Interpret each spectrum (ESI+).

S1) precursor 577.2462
217.082 <999>[C8H13N2O5+] 298.104 <502> 244.094 <408>[C9H14N3O5+] 316.151 <321>[C13H22N3O6+] 147.076 <280>[C5H11N2O3+] 189.088 <273> 227.067 <252> 317.114 <246> 201.125 <235>[C12H15N3+•] 229.120 <230>[C11H13N6+]
C22H37N6O12+; most likely C22H36N6O12 as [M+H]+. No structure assigned. This scan alone may not settle the call. Estimated probability 0.86. RT = 0.3 min

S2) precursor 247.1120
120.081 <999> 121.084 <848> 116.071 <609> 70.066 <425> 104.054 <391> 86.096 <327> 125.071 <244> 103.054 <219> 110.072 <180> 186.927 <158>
Small ions: 125.071 C6H9N2O+, 116.071 C5H10NO2+, 103.054 C8H7+, 86.096 C5H12N+, 70.066 C4H8N+. Formula: undetermined. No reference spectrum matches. RT = 0.6 min

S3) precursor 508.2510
110.071 <999>[C5H8N3+] 227.114 <399>[C9H15N4O3+] 508.250 <292>[C22H34N7O7+ (precursor)] 391.208 <279>[C18H27N6O4+] 129.102 <168>[C6H13N2O+] 155.082 <158>[C7H11N2O2+] 120.081 <135>[C8H10N+] 70.066 <134>[C4H8N+] 173.091 <132> 419.206 <132>
C22H34N7O7+; most likely C22H33N7O7 as [M+H]+. No structure assigned. This scan alone may not settle the call. Estimated probability 0.81. RT = 2.3 min

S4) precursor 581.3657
169.134 <999>[C9H17N2O+] 197.128 <885>[C10H17N2O2+] 215.140 <587>[C10H19N2O3+] 70.066 <459> 86.098 <428> 129.102 <347>[C6H13N2O+] 110.070 <324> 183.149 <323>[C10H19N2O+] 229.155 <316>[C11H21N2O3+] 155.082 <307>[C7H11N2O2+]
C28H49N6O7+; most likely C28H48N6O7 as [M+H]+. No structure assigned. Likely class: Polypeptides. This scan alone may not settle the call. Estimated probability 0.90. RT = 3.0 min.
Possible structures for C28H48N6O7 [M+H]+ (probability): CC(C)CC(NC(=O)C(NC(=O)C1CCCN1)C(C)C)C(=O)NCC(=O)N1CCCC1C(=O)NC(C(=O)O)C(C)C: 0.18; not listed: 0.82

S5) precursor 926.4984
926.499 <999>[C45H68N9O12+ (precursor)] 682.392 <729> 583.323 <332> 683.395 <278> 827.429 <244>[C40H59N8O11+ (C5H9NO lost)] 197.128 <213>[C10H17N2O2+] 554.335 <208> 455.265 <126> 169.133 <119> 555.336 <111>
C45H68N9O12+; most likely C45H67N9O12 as [M+H]+. No structure assigned. Estimated probability 0.78. RT = 3.2 min

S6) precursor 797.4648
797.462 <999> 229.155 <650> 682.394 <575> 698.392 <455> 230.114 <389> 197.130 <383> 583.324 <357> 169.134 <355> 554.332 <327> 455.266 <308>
Formula: undetermined. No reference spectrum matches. RT = 3.2 min

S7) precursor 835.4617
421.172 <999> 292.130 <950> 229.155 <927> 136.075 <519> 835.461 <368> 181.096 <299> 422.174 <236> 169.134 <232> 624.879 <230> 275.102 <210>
Small ions: 169.134 C9H17N2O+. Formula: undetermined. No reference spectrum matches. RT = 3.4 min

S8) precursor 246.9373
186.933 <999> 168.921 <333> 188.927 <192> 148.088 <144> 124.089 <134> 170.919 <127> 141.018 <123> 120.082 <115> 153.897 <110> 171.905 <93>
Likely inorganic or metal-containing ion. Estimated probability 0.80. RT = 10.0 min

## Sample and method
Organism: Bifidobacterium longum subsp. infantis
MS platform: impact HD
Preparation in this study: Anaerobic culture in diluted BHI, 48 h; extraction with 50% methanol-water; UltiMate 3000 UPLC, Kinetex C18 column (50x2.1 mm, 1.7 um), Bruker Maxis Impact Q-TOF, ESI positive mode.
This injection: strain: ATCC 15697; material: bacterial culture; treatment: reference chemical compound mix; medium: diluted BHI; extract: methanol-water (1:1); time: 48 h; setting: anaerobic
Project: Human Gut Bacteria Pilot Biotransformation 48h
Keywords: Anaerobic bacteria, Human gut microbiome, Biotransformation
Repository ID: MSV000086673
